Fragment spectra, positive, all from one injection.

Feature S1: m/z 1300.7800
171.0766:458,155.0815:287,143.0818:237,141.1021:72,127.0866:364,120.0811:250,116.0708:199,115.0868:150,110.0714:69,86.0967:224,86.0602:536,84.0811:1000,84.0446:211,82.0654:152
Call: Low-mass fragments fit 171.0766 C7H11N2O3+, 86.0602 C4H8NO+, 84.0811 C5H10N+. No confident formula. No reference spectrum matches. RT = 557 s

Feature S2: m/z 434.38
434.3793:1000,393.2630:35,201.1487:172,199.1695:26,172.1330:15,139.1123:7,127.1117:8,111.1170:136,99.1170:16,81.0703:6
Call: Low-mass fragments fit 111.1170 C8H15+, 99.1170 C7H15+. No confident formula. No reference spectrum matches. RT = 688 s

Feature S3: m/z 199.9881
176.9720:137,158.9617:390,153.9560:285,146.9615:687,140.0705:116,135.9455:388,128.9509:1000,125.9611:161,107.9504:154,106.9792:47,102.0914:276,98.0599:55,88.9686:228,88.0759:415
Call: Reads as inorganic or metal-containing ion. RT = 900 s

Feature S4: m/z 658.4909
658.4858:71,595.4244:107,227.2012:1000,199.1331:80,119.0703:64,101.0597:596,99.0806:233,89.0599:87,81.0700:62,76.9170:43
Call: Low-mass fragments fit 101.0597 C5H9O2+, 99.0806 C6H11O+, 89.0599 C4H9O2+. No confident formula. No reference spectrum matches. RT = 773 s

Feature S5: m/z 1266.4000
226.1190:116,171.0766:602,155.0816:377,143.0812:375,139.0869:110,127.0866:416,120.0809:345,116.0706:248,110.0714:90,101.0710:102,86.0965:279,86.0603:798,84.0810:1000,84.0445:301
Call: Low-mass fragments fit 171.0766 C7H11N2O3+, 86.0603 C4H8NO+, 84.0810 C5H10N+. No confident formula. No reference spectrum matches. RT = 509 s

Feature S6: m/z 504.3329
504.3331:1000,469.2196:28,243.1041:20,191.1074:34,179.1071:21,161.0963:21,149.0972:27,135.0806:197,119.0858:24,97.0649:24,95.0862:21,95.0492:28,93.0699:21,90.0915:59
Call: Low-mass fragments fit 135.0806 C9H11O+, 95.0492 C6H7O+, 90.0915 C4H12NO+. No confident formula. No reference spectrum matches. RT = 498 s

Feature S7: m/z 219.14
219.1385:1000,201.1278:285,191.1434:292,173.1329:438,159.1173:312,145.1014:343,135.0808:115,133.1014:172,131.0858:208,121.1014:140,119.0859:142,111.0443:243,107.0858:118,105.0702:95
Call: Low-mass fragments fit 173.1329 C13H17+, 159.1173 C12H15+, 145.1014 C11H13+. No confident formula. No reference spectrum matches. RT = 572 s

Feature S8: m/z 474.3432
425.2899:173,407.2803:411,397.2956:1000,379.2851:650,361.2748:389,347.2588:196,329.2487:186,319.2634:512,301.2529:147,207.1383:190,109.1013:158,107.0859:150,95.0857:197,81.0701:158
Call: Low-mass fragments fit 109.1013 C8H13+, 95.0857 C7H11+, 81.0701 C6H9+. No confident formula. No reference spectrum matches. RT = 655 s

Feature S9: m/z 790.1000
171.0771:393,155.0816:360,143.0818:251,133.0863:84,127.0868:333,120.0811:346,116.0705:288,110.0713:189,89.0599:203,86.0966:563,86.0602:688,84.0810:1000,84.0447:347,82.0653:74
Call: Low-mass fragments fit 86.0966 C5H12N+, 86.0602 C4H8NO+, 84.0810 C5H10N+. No confident formula. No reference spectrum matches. RT = 494 s

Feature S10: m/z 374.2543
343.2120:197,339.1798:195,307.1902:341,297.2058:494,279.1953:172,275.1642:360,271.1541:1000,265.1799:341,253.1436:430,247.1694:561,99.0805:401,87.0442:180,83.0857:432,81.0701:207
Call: Low-mass fragments fit 99.0805 C6H11O+, 83.0857 C6H11+, 81.0701 C6H9+. No confident formula. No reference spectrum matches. RT = 587 s

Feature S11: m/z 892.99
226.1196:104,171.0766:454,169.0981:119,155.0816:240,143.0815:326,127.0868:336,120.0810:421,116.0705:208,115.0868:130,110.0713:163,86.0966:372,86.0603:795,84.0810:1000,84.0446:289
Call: Low-mass fragments fit 171.0766 C7H11N2O3+, 86.0603 C4H8NO+, 84.0810 C5H10N+. No confident formula. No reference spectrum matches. RT = 502 s

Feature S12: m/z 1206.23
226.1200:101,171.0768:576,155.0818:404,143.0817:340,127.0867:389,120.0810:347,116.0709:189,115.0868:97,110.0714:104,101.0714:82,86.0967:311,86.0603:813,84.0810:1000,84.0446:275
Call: Low-mass fragments fit 171.0768 C7H11N2O3+, 86.0603 C4H8NO+, 84.0810 C5H10N+. No confident formula. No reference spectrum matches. RT = 513 s

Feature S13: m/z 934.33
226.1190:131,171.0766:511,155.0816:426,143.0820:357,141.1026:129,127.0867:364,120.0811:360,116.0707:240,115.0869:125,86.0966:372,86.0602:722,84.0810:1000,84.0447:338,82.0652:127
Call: Low-mass fragments fit 171.0766 C7H11N2O3+, 86.0602 C4H8NO+, 84.0810 C5H10N+. No confident formula. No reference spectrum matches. RT = 501 s

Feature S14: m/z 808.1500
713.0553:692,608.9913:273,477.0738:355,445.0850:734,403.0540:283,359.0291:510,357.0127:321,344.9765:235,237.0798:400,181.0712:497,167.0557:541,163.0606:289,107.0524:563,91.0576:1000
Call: Low-mass fragments fit 163.0606 C6H11O5+. No confident formula. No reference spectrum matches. RT = 780 s

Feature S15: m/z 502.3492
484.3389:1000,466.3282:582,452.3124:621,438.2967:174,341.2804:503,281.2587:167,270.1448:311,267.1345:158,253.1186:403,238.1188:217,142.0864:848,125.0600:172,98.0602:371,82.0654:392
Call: Low-mass fragments fit 142.0864 C7H12NO2+, 98.0602 C5H8NO+, 82.0654 C5H8N+. No confident formula. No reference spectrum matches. RT = 523 s

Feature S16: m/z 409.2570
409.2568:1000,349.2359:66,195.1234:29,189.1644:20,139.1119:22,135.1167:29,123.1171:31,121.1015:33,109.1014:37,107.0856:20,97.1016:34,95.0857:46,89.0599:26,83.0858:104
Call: Low-mass fragments fit 109.1014 C8H13+, 95.0857 C7H11+, 83.0858 C6H11+. No confident formula. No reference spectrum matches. RT = 666 s

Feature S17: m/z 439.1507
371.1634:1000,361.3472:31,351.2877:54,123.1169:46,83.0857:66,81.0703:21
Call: Low-mass fragments fit 83.0857 C6H11+. No confident formula. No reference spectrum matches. RT = 731 s

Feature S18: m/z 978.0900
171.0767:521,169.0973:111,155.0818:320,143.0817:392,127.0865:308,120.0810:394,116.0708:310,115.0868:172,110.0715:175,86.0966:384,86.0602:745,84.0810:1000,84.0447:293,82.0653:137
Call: Low-mass fragments fit 171.0767 C7H11N2O3+, 86.0602 C4H8NO+, 84.0810 C5H10N+. No confident formula. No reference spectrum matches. RT = 508 s

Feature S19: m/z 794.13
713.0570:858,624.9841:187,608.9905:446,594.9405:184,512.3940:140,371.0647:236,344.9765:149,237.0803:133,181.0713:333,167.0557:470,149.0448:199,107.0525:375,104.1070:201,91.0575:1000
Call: Low-mass fragments fit 149.0448 C5H9O5+, 104.1070 C5H14NO+. No confident formula. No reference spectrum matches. RT = 718 s

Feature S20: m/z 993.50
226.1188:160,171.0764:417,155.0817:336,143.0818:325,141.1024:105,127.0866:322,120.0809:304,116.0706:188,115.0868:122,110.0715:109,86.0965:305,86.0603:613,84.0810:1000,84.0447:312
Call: Low-mass fragments fit 171.0764 C7H11N2O3+, 86.0603 C4H8NO+, 84.0810 C5H10N+. No confident formula. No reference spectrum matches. RT = 532 s

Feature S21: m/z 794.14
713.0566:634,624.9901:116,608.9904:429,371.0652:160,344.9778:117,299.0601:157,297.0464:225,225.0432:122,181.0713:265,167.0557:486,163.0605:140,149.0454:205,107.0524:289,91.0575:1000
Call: Low-mass fragments fit 163.0605 C6H11O5+. No confident formula. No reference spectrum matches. RT = 711 s

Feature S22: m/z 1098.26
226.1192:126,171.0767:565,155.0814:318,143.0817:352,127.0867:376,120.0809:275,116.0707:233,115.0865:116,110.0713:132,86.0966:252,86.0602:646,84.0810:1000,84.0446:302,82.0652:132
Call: Low-mass fragments fit 171.0767 C7H11N2O3+, 86.0602 C4H8NO+, 84.0810 C5H10N+. No confident formula. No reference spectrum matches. RT = 508 s

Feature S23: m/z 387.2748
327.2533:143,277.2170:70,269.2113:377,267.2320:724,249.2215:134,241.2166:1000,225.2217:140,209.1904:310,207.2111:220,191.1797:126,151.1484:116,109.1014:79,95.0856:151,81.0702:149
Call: Low-mass fragments fit 151.1484 C11H19+, 95.0856 C7H11+, 81.0702 C6H9+. No confident formula. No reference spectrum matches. RT = 663 s

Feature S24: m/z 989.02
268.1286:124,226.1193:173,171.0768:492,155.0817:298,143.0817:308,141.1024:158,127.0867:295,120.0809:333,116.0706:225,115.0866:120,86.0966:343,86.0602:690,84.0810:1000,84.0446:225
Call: Low-mass fragments fit 171.0768 C7H11N2O3+, 86.0602 C4H8NO+, 84.0810 C5H10N+. No confident formula. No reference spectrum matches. RT = 525 s

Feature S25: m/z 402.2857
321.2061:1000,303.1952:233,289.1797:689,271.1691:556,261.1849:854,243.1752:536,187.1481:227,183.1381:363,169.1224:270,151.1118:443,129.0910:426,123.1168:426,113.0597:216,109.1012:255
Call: Low-mass fragments fit 151.1118 C10H15O+, 129.0910 C7H13O2+, 123.1168 C9H15+. No confident formula. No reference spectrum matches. RT = 637 s

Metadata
Source given for the study: environmental samples
Instrument: Q Exactive
Study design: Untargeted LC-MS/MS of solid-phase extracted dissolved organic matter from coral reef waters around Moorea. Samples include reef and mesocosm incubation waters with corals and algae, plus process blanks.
Sample metadata: extract: solid-phase extraction (PPL); material: reef seawater dissolved organic matter (PPL extract); setting: coral reef, Moorea
Title: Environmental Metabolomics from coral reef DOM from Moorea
